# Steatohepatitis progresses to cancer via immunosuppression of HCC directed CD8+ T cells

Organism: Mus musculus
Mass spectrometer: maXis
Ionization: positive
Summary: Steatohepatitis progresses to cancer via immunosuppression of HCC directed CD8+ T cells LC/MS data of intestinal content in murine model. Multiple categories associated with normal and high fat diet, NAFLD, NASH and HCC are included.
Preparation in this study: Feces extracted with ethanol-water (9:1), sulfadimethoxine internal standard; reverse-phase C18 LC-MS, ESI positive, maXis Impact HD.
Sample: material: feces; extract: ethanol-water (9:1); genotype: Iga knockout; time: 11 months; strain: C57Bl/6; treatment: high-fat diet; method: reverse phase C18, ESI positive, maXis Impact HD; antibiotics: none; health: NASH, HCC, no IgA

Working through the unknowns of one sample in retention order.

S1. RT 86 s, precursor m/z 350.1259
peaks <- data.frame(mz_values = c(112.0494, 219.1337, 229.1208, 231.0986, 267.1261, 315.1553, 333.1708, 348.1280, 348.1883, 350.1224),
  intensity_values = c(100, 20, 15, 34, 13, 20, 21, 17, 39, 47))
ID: Small ions: 112.0494 C4H6N3O+.

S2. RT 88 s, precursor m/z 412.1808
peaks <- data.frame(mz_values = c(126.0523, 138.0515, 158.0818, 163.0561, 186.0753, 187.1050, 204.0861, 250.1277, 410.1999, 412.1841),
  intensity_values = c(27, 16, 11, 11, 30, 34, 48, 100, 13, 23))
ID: Ion C16H30NO11+, likely [M+H]+ of C16H29NO11; structure open. Estimated probability 0.73.
Annotated peaks: m/z 186.0753 C8H12NO4+; m/z 204.0861 C8H14NO5+; m/z 250.1277 C10H20NO6+; m/z 412.1841 C16H30NO11+ (precursor)
Ranked candidates for C16H29NO11 [M+H]+: CCOC1OC(CO)C(O)C(OC2OC(CO)C(O)C(O)C2NC(C)=O)C1O: 14%; something else: 86%

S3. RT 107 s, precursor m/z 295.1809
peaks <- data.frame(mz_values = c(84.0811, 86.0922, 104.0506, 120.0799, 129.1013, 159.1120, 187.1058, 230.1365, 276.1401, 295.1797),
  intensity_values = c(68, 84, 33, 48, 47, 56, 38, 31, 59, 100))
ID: Small ions: 159.1120 C7H15N2O2+, 129.1013 C6H13N2O+, 120.0799 C8H10N+. Often a marker: 120.0799 (phenylalanine immonium); isomers are possible.

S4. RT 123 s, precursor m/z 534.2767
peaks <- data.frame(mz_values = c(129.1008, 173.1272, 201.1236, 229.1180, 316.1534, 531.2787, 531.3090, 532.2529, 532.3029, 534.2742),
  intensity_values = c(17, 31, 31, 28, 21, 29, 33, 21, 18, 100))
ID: Unknown.

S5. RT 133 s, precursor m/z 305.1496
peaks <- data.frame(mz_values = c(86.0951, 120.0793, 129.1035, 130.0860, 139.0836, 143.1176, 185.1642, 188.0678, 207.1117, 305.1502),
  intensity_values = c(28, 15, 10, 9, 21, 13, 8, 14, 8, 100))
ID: Small ions: 143.1176 C7H15N2O+, 130.0860 C6H12NO2+.

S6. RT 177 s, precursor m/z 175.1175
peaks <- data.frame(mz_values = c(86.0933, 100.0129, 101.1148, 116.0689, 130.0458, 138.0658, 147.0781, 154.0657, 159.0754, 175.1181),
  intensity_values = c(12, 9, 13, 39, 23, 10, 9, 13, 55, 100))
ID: No confident match or formula.

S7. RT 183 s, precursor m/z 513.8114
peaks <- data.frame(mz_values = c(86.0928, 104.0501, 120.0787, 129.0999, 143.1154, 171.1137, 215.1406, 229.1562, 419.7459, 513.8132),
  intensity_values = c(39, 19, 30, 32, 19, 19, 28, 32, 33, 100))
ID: Unassigned.

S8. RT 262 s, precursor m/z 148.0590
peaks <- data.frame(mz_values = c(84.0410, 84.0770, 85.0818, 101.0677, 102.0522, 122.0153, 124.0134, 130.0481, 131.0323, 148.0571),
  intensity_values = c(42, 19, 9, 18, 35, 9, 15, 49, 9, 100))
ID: Losses from the precursor: NH3 to 131.0323, H2O to 130.0481, CH2O2 to 102.0522.

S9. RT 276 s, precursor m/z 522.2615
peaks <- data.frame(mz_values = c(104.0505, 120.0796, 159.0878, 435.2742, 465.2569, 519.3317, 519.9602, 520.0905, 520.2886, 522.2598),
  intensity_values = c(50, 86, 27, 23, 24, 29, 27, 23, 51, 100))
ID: Small ions: 120.0796 C8H10N+. Often a marker: 120.0796 (phenylalanine immonium); isomers are possible.

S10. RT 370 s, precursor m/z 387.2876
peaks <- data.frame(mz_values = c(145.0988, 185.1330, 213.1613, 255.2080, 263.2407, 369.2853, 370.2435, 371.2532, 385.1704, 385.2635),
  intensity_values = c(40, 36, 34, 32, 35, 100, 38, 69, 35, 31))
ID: Best ion formula, uncertain: C25H39O3+. A better scan would help confirm this. Much of the strong signal is not assigned to this ion.

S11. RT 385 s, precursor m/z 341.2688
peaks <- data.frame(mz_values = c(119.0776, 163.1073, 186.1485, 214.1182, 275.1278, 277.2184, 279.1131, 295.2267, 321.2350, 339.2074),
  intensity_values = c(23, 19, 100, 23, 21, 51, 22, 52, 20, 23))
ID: Composition C20H37O4+; not identified further. A better scan would help confirm this. Much of the strong signal is not assigned to this ion.

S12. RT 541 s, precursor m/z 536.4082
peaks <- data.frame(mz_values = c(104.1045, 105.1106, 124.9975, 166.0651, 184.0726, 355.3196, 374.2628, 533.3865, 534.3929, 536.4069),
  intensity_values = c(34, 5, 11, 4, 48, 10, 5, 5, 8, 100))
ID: Ion C28H59NO6P+, likely [M+H]+ of C28H58NO6P; structure open.

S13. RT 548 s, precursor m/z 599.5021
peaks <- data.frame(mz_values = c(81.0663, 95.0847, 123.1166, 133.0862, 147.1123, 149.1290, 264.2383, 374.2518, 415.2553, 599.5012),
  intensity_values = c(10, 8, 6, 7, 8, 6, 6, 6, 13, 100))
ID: Small ions: 147.1123 C6H15N2O2+, 123.1166 C9H15+, 95.0847 C7H11+.

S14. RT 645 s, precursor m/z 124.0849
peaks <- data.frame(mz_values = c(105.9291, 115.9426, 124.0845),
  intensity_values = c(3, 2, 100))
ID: Best ion formula, uncertain: C4H11N3Na+. May be an in-source fragment.

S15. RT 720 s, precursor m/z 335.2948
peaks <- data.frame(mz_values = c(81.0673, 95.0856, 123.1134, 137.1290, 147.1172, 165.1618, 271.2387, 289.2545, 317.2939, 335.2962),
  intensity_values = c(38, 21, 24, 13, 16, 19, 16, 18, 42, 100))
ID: Small ions: 95.0856 C7H11+.

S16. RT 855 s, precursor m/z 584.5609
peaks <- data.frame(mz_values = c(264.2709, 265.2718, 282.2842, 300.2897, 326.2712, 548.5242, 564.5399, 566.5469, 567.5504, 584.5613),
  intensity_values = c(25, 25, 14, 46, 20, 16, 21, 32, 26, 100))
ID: Composition C36H74NO4+; not identified further.

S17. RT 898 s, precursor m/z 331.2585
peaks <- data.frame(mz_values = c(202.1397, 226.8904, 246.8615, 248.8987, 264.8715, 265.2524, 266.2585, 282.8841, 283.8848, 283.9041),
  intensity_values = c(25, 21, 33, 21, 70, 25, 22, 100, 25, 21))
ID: Unknown.

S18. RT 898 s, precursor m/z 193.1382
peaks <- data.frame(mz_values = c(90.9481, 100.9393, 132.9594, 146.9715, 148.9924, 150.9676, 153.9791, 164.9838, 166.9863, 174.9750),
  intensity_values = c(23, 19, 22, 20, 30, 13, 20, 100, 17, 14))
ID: No annotation.

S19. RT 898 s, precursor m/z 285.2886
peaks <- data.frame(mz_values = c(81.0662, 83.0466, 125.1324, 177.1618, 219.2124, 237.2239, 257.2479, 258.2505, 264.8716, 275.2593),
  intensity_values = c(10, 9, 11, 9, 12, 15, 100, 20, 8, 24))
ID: Small ions: 125.1324 C9H17+.

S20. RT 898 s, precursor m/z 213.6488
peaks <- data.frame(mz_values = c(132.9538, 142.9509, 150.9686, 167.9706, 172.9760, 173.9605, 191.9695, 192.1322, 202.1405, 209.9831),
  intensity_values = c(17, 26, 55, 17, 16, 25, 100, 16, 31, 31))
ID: Reads as inorganic or metal-containing ion. Estimated probability 0.65.

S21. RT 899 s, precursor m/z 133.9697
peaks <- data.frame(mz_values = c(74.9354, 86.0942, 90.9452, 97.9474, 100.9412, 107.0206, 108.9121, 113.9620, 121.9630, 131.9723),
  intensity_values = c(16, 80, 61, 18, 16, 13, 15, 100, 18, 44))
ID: Reads as inorganic or metal-containing ion. Estimated probability 0.65.

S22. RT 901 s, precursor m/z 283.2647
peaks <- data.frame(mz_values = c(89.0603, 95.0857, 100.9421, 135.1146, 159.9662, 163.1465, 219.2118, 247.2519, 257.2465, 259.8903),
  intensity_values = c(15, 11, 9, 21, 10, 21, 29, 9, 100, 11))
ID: Small ions: 95.0857 C7H11+.
